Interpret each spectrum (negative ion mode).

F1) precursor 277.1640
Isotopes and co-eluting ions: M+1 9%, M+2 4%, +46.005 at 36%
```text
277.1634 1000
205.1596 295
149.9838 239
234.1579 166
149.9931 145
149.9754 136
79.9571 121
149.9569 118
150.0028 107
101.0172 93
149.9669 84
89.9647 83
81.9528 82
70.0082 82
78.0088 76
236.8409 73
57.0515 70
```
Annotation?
Ion formula C16H22NO3-; adduct and structure open. What was isolated is the M+1 isotope of that ion. Eluted at 633 s. Energy setting: 35.

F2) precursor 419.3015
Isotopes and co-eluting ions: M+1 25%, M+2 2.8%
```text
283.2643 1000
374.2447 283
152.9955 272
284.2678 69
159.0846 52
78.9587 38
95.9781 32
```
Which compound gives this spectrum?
Best ion formula, uncertain: C22H43O7-. Estimated probability 0.74. Eluted at 634 s. Energy setting: 35.
Assigned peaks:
  283.2643 C18H35O2-

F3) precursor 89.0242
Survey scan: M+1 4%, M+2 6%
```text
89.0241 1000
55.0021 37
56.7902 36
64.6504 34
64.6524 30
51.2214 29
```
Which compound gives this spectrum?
Best ion formula, uncertain: C3H5O3-. A better scan would help confirm this. Eluted at 636 s. Energy setting: 35.

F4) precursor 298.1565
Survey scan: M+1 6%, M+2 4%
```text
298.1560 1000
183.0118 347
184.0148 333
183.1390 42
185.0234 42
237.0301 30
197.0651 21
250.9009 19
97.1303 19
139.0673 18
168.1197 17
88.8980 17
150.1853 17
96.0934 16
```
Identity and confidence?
Likely formula C16H26O3S ([M-H]-, ion C16H25O3S-). Class: Benzene and substituted derivatives. What was isolated is the M+1 isotope of that ion. Estimated probability 0.93. Eluted at 636 s. Energy setting: 35.

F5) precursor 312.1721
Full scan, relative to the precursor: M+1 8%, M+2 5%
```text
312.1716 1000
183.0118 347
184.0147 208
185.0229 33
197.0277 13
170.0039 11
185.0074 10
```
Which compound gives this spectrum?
Likely formula C17H28O3S ([M-H]-, ion C17H27O3S-). Class: Benzene and substituted derivatives. What was isolated is the M+1 isotope of that ion. Estimated probability 0.93. Eluted at 637 s. Energy setting: 35.

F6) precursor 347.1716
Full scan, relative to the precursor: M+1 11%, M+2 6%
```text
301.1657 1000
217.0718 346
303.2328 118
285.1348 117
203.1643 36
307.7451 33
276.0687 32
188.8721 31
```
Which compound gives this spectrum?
Best ion formula, uncertain: C16H27O8-. A better scan would help confirm this. Estimated probability 0.72. Eluted at 637 s. Energy setting: 35.
Assigned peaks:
  217.0718 C9H13O6-
  301.1657 C15H25O6- (loss of CH2O2)

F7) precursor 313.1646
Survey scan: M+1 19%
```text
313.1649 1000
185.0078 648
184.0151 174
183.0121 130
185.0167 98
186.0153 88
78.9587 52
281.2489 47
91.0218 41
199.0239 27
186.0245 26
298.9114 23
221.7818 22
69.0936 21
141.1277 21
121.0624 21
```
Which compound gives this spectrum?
Best ion formula, uncertain: C17H27O3S-. What was isolated is the M+2 isotope of that ion. Eluted at 638 s. Energy setting: 35.

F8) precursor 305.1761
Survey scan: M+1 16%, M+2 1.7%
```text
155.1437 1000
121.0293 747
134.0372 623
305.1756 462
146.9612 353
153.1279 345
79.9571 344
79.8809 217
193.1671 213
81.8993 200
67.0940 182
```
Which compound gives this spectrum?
[M-H]- of C18H26O4; probably Decyl hydrogen phthalate, CCCCCCCCCCOC(=O)c1ccccc1C(=O)O or a near isomer. Estimated probability 0.77. Eluted at 639 s. Energy setting: 35.
Assigned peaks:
  121.0293 C7H5O2-
  134.0372 C8H6O2-•
  153.1279 C10H17O-
  155.1437 C10H19O-
  305.1756 C18H25O4- (precursor)
Ranked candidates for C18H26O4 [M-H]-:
  Monoisodecyl phthalate, CC(C)CCCCCCCOC(=O)c1ccccc1C(=O)O: 0.07
  Decyl hydrogen phthalate, CCCCCCCCCCOC(=O)c1ccccc1C(=O)O: 0.07
  other: 0.86

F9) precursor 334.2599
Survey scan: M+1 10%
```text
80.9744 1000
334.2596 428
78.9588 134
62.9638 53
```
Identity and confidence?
Likely formula C18H39O3P ([M-H]-, ion C18H38O3P-). What was isolated is the M+1 isotope of that ion. Estimated probability 0.88. Eluted at 641 s. Energy setting: 35.

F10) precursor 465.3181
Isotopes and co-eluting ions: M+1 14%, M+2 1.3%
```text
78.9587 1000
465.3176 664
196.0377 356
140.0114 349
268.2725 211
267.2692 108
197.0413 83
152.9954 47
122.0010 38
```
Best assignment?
Ion formula C23H47NO6P-; adduct and structure open. Class: Glycerophospholipids. What was isolated is the M+1 isotope of that ion. Estimated probability 0.98. Eluted at 641 s. Energy setting: 35.

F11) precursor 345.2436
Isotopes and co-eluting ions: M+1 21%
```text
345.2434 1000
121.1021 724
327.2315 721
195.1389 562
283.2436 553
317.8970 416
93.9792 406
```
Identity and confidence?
A weak lead: FA 22:5;O, C22H34O3, [M-H]-. Estimated probability 0.57. Eluted at 641 s. Energy setting: 35.
Assigned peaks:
  121.1021 C9H13-
  195.1389 C12H19O2-
  327.2315 C22H31O2- (loss of H2O)
  345.2434 C22H33O3- (precursor)

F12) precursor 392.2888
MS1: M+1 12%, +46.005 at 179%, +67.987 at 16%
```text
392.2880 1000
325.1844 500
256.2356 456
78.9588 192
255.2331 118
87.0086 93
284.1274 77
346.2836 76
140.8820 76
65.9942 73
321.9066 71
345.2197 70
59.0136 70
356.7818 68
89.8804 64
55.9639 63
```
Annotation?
Ion formula C24H39O4-; adduct and structure open. What was isolated is the M+1 isotope of that ion. Eluted at 642 s. Energy setting: 35.

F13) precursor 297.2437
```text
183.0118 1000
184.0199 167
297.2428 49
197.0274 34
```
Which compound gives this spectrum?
Likely formula C18H34O3 ([M-H]-, ion C18H33O3-). The spectrum may be mixed. Eluted at 643 s. Energy setting: 35.

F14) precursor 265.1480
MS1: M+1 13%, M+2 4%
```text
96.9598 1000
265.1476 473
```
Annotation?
[M-H]- of C12H26O4S; probably Dodecyl sulfate, CCCCCCCCCCCCOS(=O)(=O)O or a near isomer. Class: Organic sulfuric acids and derivatives. Estimated probability 0.71. Eluted at 644 s. Energy setting: 35.
Assigned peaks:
  96.9598 HO4S-
  265.1476 C12H25O4S- (precursor)
Ranked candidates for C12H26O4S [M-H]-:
  Dodecyl sulfate, CCCCCCCCCCCCOS(=O)(=O)O: 0.71
  other: 0.29

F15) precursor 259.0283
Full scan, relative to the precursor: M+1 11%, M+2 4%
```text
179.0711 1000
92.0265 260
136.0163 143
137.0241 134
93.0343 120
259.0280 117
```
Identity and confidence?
[M-H]- of C10H12O6S, probably propyl 4-hydroxybenzoate sulfate, CCCOC(=O)c1ccc(OS(=O)(=O)O)cc1. Class: Benzene and substituted derivatives. Estimated probability 0.76. Eluted at 644 s. Energy setting: 35.
Assigned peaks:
  92.0265 C6H4O-•
  93.0343 C6H5O-
  136.0163 C7H4O3-•
  137.0241 C7H5O3-
  179.0711 C10H11O3- from *Oc1ccc(C(=O)OCCC)cc1
  259.0280 C10H11O6S- (precursor)
Ranked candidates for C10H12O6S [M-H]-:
  propyl 4-hydroxybenzoate sulfate, CCCOC(=O)c1ccc(OS(=O)(=O)O)cc1: 0.76
  other: 0.24

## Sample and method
Source: Homo sapiens
Instrument: Thermo Fusion Tribrid Orbitrap
Study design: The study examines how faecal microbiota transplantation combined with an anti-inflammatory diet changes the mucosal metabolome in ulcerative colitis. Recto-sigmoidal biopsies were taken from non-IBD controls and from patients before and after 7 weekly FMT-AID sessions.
Run details: material: colon biopsy; treatment: none (non-IBD control); clinical group: non-IBD control; chromatography: Reversed phase; ACQUITY UPLC CSH C18 (100 x 1 mm, 1.7 um); sample source: Biopsy
Project: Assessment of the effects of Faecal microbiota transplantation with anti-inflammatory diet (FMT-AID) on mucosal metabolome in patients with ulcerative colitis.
